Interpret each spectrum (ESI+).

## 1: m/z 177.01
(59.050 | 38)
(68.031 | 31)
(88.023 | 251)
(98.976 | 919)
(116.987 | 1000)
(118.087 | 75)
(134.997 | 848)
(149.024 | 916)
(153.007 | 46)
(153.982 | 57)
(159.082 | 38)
Probably not a sample metabolite as such: calcium adduct ion, CaC7H7NO2+. Confidence 0.67. Retention time: 2295 s.

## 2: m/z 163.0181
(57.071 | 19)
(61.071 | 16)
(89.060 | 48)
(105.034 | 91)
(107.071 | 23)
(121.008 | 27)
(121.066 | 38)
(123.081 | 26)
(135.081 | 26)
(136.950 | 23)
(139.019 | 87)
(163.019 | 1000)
No confident formula. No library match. Retention time: 2296 s.

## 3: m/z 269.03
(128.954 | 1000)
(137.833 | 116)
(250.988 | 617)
Reads as inorganic or metal-containing ion. This scan alone may not settle the call. Confidence 0.78. Retention time: 2297 s.

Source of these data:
Acquired on: Q Exactive
Preparation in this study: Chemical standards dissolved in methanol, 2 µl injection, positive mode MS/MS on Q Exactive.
This injection: run type: standard; method: positive mode MS/MS, Q Exactive, 2 µl injection; material: chemical standards of root exudate compounds; extract: methanol
Study: Library of exudate compounds
